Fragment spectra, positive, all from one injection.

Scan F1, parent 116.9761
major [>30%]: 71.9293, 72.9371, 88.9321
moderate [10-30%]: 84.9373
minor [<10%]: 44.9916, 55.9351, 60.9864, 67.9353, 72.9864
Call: Reads as inorganic or metal-containing ion.

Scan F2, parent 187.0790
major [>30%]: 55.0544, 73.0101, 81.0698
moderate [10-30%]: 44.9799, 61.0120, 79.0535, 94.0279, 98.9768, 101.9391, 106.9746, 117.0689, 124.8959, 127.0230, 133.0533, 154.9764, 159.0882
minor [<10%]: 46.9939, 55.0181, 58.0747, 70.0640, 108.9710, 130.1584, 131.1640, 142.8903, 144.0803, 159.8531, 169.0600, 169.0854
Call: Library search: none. Tentative formulas, best first: C9H15O2S+ (score 0.29, explains 41%). By mass alone: 81.0698 C6H9+, 79.0535 C6H7+, 55.0544 C4H7+, 55.0181 C3H3O+.

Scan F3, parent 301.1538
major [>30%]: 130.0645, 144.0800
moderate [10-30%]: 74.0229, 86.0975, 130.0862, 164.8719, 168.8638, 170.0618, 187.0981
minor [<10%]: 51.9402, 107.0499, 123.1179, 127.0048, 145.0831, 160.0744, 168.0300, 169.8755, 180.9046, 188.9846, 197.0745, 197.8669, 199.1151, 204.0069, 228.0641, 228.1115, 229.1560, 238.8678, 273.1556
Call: Ion C17H21N2O3+, likely [M+H]+ of C17H20N2O3; structure open.
Peak assignments: 74.0229: C2H4NO2+; 107.0499: C7H7O+; 130.0645: C9H8N+; 130.0862: C6H12NO2+; 144.0800: C10H10N+; 187.0981: C12H13NO+•; 228.0641: C13H10NO3+

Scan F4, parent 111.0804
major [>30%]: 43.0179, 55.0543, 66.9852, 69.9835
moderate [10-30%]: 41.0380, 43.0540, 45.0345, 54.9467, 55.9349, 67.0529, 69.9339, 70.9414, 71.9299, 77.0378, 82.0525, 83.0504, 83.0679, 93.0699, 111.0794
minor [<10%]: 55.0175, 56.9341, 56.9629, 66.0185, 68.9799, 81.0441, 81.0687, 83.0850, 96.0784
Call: Tentative composition C7H11O+. This spectrum alone may not be enough to confirm it.
Peak assignments: 41.0380: C3H5+; 43.0179: C2H3O+; 43.0540: C3H7+; 55.0175: C3H3O+; 55.0543: C4H7+; 77.0378: C6H5+; 83.0850: C6H11+; 93.0699: C7H9+; 111.0794: precursor

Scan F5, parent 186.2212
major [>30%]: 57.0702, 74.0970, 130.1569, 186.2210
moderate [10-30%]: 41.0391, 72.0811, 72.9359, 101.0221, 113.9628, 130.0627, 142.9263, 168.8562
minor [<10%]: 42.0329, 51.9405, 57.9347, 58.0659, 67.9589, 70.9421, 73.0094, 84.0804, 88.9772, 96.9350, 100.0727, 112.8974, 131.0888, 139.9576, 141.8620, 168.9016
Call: Composition C12H28N+; not identified further.

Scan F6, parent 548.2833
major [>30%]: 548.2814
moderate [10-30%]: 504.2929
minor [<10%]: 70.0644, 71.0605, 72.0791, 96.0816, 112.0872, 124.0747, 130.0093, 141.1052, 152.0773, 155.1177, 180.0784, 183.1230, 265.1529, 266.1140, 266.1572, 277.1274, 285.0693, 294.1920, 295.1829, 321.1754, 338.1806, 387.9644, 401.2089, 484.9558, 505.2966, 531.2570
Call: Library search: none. Formula: undetermined. Precursor loses CO2 to 504.2929. By mass alone: 155.1177 C8H15N2O+, 71.0605 C3H7N2+, 70.0644 C4H8N+. Often a marker: 70.0644 (proline immonium); isomers are possible.

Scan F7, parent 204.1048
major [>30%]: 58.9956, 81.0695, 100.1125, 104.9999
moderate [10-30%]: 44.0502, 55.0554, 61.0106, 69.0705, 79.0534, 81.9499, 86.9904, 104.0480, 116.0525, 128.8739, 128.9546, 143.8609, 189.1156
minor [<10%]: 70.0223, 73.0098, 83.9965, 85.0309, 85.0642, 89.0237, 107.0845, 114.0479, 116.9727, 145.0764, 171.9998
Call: Tentative composition C9H18NO2S+.
Peak assignments: 44.0502: C2H6N+; 58.9956: C2H3S+; 61.0106: C2H5S+; 69.0705: C5H9+; 73.0098: C3H5S+; 79.0534: C6H7+; 81.0695: C6H9+; 85.0642: C5H9O+; 86.9904: C3H3OS+; 100.1125: C6H14N+; 104.9999: C3H5O2S+; 107.0845: C8H11+; 116.0525: C5H10NS+

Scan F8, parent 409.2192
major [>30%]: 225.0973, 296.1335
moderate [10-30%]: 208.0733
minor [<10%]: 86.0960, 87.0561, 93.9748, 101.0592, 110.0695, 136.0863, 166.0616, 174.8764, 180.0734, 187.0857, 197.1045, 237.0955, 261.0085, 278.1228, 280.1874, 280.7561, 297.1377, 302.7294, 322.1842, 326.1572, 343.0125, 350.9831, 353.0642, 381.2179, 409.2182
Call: Tentative composition C18H29N6O5+.
Peak assignments: 86.0960: C5H12N+; 166.0616: C7H8N3O2+; 187.0857: C11H11N2O+; 225.0973: C9H13N4O3+; 296.1335: C12H18N5O4+; 409.2182: precursor

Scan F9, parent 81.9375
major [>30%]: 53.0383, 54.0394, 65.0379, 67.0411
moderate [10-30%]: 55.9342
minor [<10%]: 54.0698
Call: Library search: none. Formula: undetermined.

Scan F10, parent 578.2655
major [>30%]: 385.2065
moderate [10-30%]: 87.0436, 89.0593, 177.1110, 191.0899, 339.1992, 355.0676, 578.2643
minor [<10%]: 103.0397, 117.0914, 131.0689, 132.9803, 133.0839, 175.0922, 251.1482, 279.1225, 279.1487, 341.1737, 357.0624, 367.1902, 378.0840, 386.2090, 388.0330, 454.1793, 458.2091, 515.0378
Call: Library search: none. Formula: undetermined. By mass alone: 89.0593 C4H9O2+, 87.0436 C4H7O2+. Often a marker: 89.0593 (polyethylene glycol unit); isomers are possible.

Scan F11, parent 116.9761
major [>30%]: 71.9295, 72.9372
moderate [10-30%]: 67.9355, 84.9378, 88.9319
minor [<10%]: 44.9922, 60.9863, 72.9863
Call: Reads as inorganic or metal-containing ion.

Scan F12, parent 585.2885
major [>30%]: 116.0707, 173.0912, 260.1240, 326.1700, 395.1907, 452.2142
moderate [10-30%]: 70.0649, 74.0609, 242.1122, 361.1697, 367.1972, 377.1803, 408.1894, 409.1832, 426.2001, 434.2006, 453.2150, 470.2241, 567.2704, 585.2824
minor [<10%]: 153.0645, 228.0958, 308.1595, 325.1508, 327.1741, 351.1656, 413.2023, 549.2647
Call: Tentative composition C25H41N6O10+.
Peak assignments: 70.0649: C4H8N+; 116.0707: C5H10NO2+; 173.0912: C7H13N2O3+; 242.1122: C10H16N3O4+; 260.1240: C10H18N3O5+; 308.1595: C15H22N3O4+; 325.1508: C14H21N4O5+; 326.1700: C15H24N3O5+; 361.1697: C14H25N4O7+; 367.1972: C17H27N4O5+; 408.1894: C23H26N3O4+; 413.2023: C18H29N4O7+; 426.2001: C23H28N3O5+; 470.2241: C20H32N5O8+; 549.2647: C25H37N6O8+; 585.2824: precursor

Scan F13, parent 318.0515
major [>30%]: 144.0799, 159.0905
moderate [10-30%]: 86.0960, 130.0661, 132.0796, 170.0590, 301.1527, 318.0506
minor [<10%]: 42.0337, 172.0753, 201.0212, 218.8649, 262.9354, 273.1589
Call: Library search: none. Formula: undetermined. By mass alone: 144.0799 C10H10N+, 86.0960 C5H12N+. Often a marker: 86.0960 (leucine or isoleucine immonium); isomers are possible.

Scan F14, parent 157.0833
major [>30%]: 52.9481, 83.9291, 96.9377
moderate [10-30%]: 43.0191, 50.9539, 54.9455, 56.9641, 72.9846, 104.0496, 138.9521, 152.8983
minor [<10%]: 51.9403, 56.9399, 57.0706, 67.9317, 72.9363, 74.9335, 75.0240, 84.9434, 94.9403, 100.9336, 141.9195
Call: Reads as inorganic or metal-containing ion.

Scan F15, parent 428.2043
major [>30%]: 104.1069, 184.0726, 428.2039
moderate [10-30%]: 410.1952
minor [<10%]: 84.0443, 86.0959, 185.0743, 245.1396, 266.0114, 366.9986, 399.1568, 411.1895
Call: Probably LPC 9:1;O2, C17H34NO9P, as [M+H]+.
Peak assignments: 86.0959: C5H12N+; 104.1069: C5H14NO+; 184.0726: C5H15NO4P+; 428.2039: precursor

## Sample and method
Sample origin: Homo sapiens
Acquired on: 6545 Q-TOF LC/MS
Title: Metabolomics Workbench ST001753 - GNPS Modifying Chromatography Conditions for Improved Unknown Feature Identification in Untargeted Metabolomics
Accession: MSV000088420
